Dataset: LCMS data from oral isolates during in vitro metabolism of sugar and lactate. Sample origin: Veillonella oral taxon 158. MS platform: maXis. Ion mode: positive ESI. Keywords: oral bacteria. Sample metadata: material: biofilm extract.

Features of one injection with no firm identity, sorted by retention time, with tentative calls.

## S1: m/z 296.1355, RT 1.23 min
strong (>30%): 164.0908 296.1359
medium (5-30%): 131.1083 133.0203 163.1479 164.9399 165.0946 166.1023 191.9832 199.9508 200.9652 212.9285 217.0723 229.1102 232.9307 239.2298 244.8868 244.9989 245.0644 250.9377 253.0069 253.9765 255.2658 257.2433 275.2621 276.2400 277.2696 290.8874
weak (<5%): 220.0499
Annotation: Ion C12H18N5O4+, likely [M+H]+ of C12H17N5O4; structure open. This scan alone may not settle the call. Confidence 0.76.
Peaks:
296.1359 C12H18N5O4+ precursor
217.0723 C10H9N4O2+ loss of C2H9NO2
131.1083 C7H15O2+
Possible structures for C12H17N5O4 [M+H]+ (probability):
15% N6,N6-Dimethyladenosine, CN(C)c1ncnc2c1ncn2C1OC(CO)C(O)C1O
5% n6-ethyladenosine, CCNc1ncnc2c1ncn2C1OC(CO)C(O)C1O
3% CCn1cnc2c(ncn2C2OC(CO)C(O)C2O)c1=N
77% not listed

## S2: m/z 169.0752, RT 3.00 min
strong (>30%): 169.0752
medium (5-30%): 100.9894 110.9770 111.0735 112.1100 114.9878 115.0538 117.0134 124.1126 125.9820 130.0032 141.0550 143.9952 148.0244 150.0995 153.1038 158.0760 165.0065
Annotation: Tentative composition C11H9N2+. This scan alone may not settle the call.

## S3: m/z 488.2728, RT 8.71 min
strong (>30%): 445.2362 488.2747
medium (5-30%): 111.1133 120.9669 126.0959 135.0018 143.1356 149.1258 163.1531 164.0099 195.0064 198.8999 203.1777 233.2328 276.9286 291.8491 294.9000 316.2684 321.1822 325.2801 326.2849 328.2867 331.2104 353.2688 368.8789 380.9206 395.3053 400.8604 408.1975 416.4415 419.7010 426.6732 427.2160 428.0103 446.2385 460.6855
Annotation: Tentative composition C22H44NNaO7P+. This scan alone may not settle the call.

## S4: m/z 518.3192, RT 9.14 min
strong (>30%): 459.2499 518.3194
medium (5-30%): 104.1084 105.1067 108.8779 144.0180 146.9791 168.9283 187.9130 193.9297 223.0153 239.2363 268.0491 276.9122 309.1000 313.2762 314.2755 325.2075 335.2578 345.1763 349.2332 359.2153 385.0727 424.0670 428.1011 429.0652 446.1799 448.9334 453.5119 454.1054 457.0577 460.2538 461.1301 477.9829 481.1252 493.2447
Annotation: Tentative composition C24H50NNaO7P+. This scan alone may not settle the call.

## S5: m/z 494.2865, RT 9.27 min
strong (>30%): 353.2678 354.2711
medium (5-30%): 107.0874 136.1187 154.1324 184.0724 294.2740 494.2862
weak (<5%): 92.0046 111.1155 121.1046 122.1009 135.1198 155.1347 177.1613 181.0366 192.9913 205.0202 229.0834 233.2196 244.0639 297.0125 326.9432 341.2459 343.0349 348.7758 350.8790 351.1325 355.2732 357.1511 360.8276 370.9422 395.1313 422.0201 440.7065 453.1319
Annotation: Tentative composition C23H45NO8P+. Likely class: Glycerophospholipids. Confidence 0.59.
Peaks:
494.2862 C23H45NO8P+ precursor
353.2678 C21H37O4+
184.0724 C5H15NO4P+

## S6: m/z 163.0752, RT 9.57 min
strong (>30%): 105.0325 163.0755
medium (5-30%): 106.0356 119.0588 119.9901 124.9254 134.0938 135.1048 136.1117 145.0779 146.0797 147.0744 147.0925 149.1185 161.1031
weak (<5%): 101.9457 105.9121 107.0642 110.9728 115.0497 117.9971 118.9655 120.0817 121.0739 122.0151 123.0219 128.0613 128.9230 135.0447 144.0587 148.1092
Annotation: Composition C10H11O2+; not identified further. This scan alone may not settle the call. Confidence 0.97.
Peaks:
163.0755 C10H11O2+ precursor
135.0447 C8H7O2+ loss of C2H4
105.0325 C7H5O+ loss of C3H6O
Possible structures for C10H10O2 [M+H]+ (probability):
34% Benzoylacetone, CC(=O)CC(=O)c1ccccc1
14% Allyl benzoate, C=CCOC(=O)c1ccccc1
52% not listed

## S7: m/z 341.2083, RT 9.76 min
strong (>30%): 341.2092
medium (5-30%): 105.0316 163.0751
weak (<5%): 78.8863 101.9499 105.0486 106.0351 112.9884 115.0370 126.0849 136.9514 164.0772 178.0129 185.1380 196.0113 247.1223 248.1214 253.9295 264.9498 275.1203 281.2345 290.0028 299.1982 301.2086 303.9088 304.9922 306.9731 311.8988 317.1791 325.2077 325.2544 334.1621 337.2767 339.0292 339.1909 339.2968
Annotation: Tentative composition C22H29O3+. This scan alone may not settle the call.

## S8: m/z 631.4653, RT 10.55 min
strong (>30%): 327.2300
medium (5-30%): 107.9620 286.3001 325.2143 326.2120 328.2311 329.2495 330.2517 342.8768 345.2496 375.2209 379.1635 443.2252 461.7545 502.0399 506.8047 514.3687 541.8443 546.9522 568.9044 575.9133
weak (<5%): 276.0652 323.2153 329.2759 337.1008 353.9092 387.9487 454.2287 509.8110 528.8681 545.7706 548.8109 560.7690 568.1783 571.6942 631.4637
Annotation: Tentative composition C40H64NaO4+. This scan alone may not settle the call. Confidence 0.60.
Peaks:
631.4637 C40H64NaO4+ precursor
329.2495 C22H33O2+
323.2153 C17H32NaO4+
